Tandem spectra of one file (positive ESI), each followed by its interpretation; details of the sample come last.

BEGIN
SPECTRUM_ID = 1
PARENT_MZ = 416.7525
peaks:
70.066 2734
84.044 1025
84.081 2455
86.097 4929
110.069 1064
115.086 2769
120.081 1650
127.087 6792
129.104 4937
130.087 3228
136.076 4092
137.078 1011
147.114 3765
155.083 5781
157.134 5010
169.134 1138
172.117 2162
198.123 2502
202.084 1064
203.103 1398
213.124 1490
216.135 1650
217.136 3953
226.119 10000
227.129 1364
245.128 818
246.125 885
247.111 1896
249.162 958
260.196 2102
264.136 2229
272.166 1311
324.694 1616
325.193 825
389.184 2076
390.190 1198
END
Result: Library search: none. No confident formula. Low-mass fragments fit 169.134 C9H17N2O+, 157.134 C8H17N2O+, 136.076 C8H10NO+, 127.087 C6H11N2O+, 115.086 C5H11N2O+, 86.097 C5H12N+, 84.081 C5H10N+, 84.044 C4H6NO+. Commonly read as 136.076 (tyrosine immonium), 86.097 (leucine or isoleucine immonium), 84.081 (lysine or pipecolate immonium), though other structures fit. It comes off at 3.1 min.

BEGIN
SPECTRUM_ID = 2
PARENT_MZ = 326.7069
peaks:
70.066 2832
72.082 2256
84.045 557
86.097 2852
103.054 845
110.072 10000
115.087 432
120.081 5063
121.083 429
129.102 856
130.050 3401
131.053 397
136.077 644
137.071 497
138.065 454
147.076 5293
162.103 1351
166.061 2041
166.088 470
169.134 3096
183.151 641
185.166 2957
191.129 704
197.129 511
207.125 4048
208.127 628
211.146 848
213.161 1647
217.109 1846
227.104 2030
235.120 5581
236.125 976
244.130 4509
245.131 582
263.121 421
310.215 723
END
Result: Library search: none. No confident formula. Low-mass fragments fit 103.054 C8H7+. It comes off at 3.1 min.

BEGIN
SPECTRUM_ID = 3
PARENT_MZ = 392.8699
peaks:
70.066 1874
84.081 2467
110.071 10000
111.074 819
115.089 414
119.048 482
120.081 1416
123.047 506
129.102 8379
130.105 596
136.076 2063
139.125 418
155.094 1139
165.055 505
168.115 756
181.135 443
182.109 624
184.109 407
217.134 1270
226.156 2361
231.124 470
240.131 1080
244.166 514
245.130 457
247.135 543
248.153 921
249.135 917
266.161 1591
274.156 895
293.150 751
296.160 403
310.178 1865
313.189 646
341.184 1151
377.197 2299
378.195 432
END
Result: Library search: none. No confident formula. Low-mass fragments fit 136.076 C8H10NO+, 129.102 C6H13N2O+, 84.081 C5H10N+. Commonly read as 136.076 (tyrosine immonium), 84.081 (lysine or pipecolate immonium), though other structures fit. It comes off at 3.1 min.

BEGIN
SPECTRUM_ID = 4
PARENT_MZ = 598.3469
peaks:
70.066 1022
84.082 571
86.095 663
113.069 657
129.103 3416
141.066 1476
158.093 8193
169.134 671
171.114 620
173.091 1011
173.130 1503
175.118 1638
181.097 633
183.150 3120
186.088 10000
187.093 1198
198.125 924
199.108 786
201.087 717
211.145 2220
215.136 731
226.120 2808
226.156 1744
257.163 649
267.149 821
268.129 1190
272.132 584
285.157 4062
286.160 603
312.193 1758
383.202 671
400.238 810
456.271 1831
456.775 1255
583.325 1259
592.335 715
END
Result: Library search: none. No confident formula. Low-mass fragments fit 169.134 C9H17N2O+, 141.066 C6H9N2O2+, 129.103 C6H13N2O+. It comes off at 3.2 min.

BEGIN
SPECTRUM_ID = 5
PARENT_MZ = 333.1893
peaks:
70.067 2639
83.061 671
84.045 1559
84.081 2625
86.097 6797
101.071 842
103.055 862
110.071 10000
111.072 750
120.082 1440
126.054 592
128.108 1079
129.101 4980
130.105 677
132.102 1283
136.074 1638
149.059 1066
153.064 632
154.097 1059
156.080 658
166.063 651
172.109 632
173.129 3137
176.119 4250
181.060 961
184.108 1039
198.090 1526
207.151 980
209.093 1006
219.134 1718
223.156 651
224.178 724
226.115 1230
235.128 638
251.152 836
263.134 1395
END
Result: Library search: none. No confident formula. Low-mass fragments fit 103.055 C8H7+, 101.071 C4H9N2O+, 86.097 C5H12N+, 84.081 C5H10N+, 84.045 C4H6NO+. Commonly read as 86.097 (leucine or isoleucine immonium), 84.081 (lysine or pipecolate immonium), 84.045 (glutamate or glutamine fragment), though other structures fit. It comes off at 3.1 min.

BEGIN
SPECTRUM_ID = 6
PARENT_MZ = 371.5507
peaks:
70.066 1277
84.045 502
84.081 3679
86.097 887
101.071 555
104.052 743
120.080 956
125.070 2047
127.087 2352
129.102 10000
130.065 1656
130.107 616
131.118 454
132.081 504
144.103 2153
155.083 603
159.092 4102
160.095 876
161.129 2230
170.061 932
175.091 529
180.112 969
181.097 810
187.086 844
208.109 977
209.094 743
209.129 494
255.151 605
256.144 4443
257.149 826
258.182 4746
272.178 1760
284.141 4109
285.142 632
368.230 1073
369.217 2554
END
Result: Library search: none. No confident formula. Low-mass fragments fit 132.081 C9H10N+, 130.065 C9H8N+, 127.087 C6H11N2O+, 101.071 C4H9N2O+, 86.097 C5H12N+, 84.081 C5H10N+. Commonly read as 130.065 (indole methylene), 84.081 (lysine or pipecolate immonium), though other structures fit. It comes off at 3.2 min.

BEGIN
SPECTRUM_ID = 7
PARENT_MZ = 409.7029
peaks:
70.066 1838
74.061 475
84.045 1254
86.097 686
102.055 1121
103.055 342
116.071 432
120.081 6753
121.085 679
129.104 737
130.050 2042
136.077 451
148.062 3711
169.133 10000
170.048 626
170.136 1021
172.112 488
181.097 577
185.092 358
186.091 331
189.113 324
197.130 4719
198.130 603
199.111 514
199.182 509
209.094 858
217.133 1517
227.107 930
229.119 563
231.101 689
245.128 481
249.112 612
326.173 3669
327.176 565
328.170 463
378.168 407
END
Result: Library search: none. No confident formula. Low-mass fragments fit 169.133 C9H17N2O+, 130.050 C5H8NO3+, 102.055 C4H8NO2+, 84.045 C4H6NO+. It comes off at 3.2 min.

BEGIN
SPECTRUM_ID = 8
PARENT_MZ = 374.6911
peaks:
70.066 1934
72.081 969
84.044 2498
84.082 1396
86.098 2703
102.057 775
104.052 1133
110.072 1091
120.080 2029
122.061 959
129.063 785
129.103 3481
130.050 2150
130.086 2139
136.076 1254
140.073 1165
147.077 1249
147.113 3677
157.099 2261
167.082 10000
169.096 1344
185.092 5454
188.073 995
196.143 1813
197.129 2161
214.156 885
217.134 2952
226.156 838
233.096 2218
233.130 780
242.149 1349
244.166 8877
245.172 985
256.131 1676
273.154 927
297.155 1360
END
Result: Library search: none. No confident formula. Low-mass fragments fit 136.076 C8H10NO+, 130.086 C6H12NO2+, 130.050 C5H8NO3+, 129.103 C6H13N2O+, 84.044 C4H6NO+, 72.081 C4H10N+, 70.066 C4H8N+. Commonly read as 84.044 (glutamate or glutamine fragment), 70.066 (proline immonium), though other structures fit. It comes off at 3.1 min.

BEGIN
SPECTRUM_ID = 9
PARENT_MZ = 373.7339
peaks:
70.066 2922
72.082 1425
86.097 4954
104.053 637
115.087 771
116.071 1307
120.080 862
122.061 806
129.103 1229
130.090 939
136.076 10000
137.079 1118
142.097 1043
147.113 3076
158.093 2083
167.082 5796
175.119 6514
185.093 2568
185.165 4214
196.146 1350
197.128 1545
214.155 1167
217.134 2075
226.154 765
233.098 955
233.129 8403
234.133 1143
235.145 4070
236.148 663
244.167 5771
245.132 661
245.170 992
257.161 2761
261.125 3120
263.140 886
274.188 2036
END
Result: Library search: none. No confident formula. Low-mass fragments fit 136.076 C8H10NO+, 129.103 C6H13N2O+, 116.071 C5H10NO2+, 115.087 C5H11N2O+, 86.097 C5H12N+. Commonly read as 136.076 (tyrosine immonium), 86.097 (leucine or isoleucine immonium), though other structures fit. It comes off at 3.0 min.

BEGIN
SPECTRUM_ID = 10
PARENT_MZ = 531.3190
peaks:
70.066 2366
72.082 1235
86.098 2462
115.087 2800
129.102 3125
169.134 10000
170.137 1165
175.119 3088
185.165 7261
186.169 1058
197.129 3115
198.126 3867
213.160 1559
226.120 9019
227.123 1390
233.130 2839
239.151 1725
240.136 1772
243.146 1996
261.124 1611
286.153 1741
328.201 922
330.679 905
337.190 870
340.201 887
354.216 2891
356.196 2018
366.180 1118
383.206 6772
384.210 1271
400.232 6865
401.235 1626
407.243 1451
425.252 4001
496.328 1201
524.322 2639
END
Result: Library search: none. No confident formula. Low-mass fragments fit 169.134 C9H17N2O+, 129.102 C6H13N2O+. It comes off at 3.1 min.

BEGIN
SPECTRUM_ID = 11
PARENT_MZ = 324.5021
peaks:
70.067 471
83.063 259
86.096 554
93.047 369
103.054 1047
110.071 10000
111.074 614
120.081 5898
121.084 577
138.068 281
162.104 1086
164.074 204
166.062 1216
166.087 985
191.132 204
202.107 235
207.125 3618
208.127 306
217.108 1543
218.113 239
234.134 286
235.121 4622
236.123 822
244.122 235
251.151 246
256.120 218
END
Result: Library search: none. No confident formula. Low-mass fragments fit 103.054 C8H7+, 86.096 C5H12N+. It comes off at 3.2 min.

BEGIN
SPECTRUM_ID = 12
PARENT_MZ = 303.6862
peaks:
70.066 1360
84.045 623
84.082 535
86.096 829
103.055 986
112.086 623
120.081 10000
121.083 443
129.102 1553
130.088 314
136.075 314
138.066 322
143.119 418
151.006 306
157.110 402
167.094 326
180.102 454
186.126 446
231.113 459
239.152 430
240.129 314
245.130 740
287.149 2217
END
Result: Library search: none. No confident formula. Low-mass fragments fit 103.055 C8H7+, 86.096 C5H12N+, 84.045 C4H6NO+, 70.066 C4H8N+. It comes off at 3.1 min.

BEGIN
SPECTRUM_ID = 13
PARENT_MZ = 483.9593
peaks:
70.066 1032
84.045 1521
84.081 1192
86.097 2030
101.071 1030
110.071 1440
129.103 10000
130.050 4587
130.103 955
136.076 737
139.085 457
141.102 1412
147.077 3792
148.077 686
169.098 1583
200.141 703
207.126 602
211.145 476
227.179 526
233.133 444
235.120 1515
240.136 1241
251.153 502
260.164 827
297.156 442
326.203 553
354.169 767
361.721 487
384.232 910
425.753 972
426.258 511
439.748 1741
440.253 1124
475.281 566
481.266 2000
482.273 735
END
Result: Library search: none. No confident formula. Low-mass fragments fit 141.102 C7H13N2O+, 136.076 C8H10NO+, 130.050 C5H8NO3+, 101.071 C4H9N2O+, 86.097 C5H12N+, 84.081 C5H10N+. Commonly read as 86.097 (leucine or isoleucine immonium), though other structures fit. It comes off at 3.1 min.

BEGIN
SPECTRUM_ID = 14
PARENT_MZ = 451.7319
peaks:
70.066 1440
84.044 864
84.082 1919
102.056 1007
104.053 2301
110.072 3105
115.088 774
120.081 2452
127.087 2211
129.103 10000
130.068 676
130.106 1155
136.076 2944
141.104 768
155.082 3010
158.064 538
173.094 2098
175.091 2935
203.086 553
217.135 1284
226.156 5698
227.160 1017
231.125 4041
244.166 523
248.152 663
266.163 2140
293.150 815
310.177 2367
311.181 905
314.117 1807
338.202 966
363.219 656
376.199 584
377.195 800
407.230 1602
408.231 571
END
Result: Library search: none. No confident formula. Low-mass fragments fit 136.076 C8H10NO+, 129.103 C6H13N2O+, 127.087 C6H11N2O+, 84.044 C4H6NO+, 70.066 C4H8N+. Commonly read as 136.076 (tyrosine immonium), though other structures fit. It comes off at 3.2 min.

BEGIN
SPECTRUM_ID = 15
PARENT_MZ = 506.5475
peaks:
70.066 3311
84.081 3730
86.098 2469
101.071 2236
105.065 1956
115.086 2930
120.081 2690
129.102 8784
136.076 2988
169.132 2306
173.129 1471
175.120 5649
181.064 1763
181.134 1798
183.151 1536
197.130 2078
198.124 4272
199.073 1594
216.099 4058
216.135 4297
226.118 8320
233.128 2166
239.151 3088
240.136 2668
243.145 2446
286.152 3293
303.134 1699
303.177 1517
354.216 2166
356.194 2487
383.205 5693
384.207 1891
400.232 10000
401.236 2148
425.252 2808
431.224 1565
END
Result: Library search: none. No confident formula. Low-mass fragments fit 136.076 C8H10NO+, 115.086 C5H11N2O+, 105.065 C3H9N2O2+, 101.071 C4H9N2O+, 84.081 C5H10N+. Commonly read as 136.076 (tyrosine immonium), 84.081 (lysine or pipecolate immonium), though other structures fit. It comes off at 3.1 min.

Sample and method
Sample origin: Mus musculus
MS platform: impact
Method: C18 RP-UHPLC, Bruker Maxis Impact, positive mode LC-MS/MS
